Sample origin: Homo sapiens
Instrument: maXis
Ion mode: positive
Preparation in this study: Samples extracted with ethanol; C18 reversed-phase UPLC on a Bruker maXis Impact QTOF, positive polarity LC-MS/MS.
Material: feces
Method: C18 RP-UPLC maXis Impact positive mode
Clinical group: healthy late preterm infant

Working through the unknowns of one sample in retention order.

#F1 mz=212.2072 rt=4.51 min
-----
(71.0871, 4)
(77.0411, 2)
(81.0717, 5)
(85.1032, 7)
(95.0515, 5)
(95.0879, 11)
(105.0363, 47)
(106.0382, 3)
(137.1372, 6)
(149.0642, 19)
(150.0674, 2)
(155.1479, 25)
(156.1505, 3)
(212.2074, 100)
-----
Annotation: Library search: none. Formula: undetermined.

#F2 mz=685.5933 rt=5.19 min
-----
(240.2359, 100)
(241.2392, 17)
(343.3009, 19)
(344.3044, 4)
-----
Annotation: Best ion formula, uncertain: C38H77N4O6+. Another ion of the same compound would help confirm this. Much of the strong signal is not assigned to this ion.

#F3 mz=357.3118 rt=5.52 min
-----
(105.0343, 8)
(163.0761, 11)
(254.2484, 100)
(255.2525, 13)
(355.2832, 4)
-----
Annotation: Likely carboxymethyl-dimethyl-[3-(tridecanoylamino)propyl]azanium, CCCCCCCCCCCCC(=O)NCCC[N+](C)(C)CC(=O)[O-] or a close isomer (C20H40N2O3, [M+H]+). Confidence 0.80.
Peak assignments: 105.0343 C7H5O+ | 163.0761 C10H11O2+ | 254.2484 C16H32NO+
Ranked candidates for C20H40N2O3 [M+H]+: 0.80 carboxymethyl-dimethyl-[3-(tridecanoylamino)propyl]azanium, CCCCCCCCCCCCC(=O)NCCC[N+](C)(C)CC(=O)[O-] | 0.20 none of these

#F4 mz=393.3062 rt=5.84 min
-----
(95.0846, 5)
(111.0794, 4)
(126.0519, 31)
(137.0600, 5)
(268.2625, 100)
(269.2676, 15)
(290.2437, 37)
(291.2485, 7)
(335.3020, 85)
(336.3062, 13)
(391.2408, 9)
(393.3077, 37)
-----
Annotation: Likely Myristamidopropyl betaine, CCCCCCCCCCCCCC(=O)NCCC[N+](C)(C)CC(=O)[O-] or a close isomer (C21H42N2O3, [M+Na]+). Class: Carboxylic acids and derivatives. Confidence 0.71.
Peak assignments: 126.0519 C4H9NNaO2+ | 137.0600 C8H9O2+ | 268.2625 C17H34NO+ | 290.2437 C17H33NNaO+ | 335.3020 C19H40N2NaO+ | 393.3077 C21H42N2NaO3+ precursor
Ranked candidates for C21H42N2O3 [M+Na]+: 0.71 Myristamidopropyl betaine, CCCCCCCCCCCCCC(=O)NCCC[N+](C)(C)CC(=O)[O-] | 0.29 none of these

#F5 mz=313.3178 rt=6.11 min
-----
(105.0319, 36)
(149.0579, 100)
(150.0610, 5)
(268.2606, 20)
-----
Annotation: Best ion formula, uncertain: C19H41N2O+. Much of the strong signal is not assigned to this ion.

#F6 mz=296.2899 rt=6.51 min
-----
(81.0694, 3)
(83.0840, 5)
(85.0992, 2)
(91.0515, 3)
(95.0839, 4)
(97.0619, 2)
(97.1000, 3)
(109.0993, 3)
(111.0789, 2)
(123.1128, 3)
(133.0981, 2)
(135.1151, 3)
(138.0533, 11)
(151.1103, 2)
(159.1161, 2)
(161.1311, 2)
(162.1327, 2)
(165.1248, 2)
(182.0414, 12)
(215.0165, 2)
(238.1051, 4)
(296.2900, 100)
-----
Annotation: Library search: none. Formula: undetermined. By mass alone: 83.0840 C6H11+.

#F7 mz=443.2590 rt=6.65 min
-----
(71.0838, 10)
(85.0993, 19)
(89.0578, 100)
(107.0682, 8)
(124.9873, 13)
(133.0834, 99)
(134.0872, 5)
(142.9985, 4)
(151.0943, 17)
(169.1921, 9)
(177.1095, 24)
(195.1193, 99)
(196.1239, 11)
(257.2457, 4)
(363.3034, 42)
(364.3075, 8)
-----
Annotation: Best ion formula, uncertain: C21H41NaO6P+. Another ion of the same compound would help confirm this.

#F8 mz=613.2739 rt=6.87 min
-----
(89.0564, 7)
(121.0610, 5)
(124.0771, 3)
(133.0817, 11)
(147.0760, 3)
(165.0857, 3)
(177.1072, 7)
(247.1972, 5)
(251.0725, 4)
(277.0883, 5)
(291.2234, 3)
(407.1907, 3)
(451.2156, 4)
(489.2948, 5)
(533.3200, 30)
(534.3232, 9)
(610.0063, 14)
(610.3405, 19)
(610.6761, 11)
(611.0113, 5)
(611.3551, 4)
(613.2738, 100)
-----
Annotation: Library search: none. Formula: undetermined. Precursor loses SO3 to 533.3200.
